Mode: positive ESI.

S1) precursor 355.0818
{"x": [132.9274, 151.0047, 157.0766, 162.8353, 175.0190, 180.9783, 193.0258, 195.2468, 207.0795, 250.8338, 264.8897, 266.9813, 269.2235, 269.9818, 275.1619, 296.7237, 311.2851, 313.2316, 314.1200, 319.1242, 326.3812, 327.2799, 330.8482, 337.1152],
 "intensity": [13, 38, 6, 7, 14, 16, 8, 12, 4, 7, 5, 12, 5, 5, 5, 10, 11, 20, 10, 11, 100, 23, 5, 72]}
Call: Mass differences fit C6H12O6 to 175.0190. Retention time: 14.7 min. Collision energy 35.

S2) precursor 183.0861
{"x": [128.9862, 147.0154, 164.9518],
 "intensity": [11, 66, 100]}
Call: Ion formula probably C6H15O6+. This scan alone may not settle the call. Much of the strong signal is not assigned to this ion. Retention time: 15.1 min. Collision energy 35.

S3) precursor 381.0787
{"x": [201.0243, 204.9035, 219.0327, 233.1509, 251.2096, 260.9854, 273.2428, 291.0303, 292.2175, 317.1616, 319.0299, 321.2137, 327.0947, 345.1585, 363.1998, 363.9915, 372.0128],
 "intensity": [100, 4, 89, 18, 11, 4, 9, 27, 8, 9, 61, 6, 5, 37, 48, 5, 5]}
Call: Candidate ion formulas, none certain: C13H21N2O7S2+, score 0.23. Retention time: 14.3 min. Collision energy 35.

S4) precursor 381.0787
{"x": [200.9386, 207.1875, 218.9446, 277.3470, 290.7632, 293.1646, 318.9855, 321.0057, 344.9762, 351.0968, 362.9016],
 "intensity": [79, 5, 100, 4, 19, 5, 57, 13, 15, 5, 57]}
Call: Reads as inorganic or metal-containing ion. Retention time: 14.7 min. Collision energy 35.

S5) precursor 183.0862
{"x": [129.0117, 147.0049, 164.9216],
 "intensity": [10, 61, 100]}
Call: Ion formula probably C6H15O6+. Much of the strong signal is not assigned to this ion. Retention time: 14.1 min. Collision energy 35.

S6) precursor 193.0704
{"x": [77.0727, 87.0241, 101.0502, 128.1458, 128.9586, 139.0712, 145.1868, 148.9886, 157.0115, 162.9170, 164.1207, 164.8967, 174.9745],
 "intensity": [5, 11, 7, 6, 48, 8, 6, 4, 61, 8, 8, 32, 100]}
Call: Ion formula probably C7H13O6+. Much of the strong signal is not assigned to this ion. Retention time: 13.9 min. Collision energy 35.

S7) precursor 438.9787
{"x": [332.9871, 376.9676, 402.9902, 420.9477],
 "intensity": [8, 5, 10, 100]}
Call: Reads as inorganic or metal-containing ion. This scan alone may not settle the call. Retention time: 15.4 min. Collision energy 35.

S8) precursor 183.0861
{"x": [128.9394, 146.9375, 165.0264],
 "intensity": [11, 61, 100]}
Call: Ion formula probably C6H15O6+. Much of the strong signal is not assigned to this ion. Retention time: 14.6 min. Collision energy 35.

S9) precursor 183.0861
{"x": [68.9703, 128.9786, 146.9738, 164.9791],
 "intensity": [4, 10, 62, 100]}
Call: Ion formula probably C6H15O6+. Much of the strong signal is not assigned to this ion. Retention time: 15.0 min. Collision energy 35.

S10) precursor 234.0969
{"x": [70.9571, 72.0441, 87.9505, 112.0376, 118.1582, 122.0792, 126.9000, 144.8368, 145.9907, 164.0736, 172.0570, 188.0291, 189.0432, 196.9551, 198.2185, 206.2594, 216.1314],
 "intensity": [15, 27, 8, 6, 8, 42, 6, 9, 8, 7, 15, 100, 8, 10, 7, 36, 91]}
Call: Mass differences fit C6H10O5 to 72.0441. Retention time: 13.6 min. Collision energy 35.

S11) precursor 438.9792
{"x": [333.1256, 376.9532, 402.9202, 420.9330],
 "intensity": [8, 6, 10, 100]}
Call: Reads as inorganic or metal-containing ion. Retention time: 15.4 min. Collision energy 35.

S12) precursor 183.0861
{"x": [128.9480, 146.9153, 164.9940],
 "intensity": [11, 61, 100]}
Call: Ion formula probably C6H15O6+. Much of the strong signal is not assigned to this ion. Retention time: 14.1 min. Collision energy 35.

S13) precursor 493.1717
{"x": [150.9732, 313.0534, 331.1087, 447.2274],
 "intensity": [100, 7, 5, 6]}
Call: Not annotated. Retention time: 14.8 min. Collision energy 35.

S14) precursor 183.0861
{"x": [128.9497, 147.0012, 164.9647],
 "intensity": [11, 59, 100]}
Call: Ion formula probably C6H15O6+. Much of the strong signal is not assigned to this ion. Retention time: 14.6 min. Collision energy 35.

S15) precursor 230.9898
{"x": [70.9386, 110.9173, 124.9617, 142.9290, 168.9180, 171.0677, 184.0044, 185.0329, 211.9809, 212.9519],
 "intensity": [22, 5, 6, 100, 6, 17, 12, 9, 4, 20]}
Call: Reads as inorganic or metal-containing ion. Retention time: 15.1 min. Collision energy 35.

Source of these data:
Listed for the study as a whole: Petroselinum crispum, blank sample
Mass spectrometer: LTQ-FT (Thermo Fisher Scientific)
Sample metadata: organism: Petroselinum crispum; tissue: shoot; treatment: greenhouse grown, 15N labeled; cultivar: Paramount
Title: LC-MS analysis of parsley
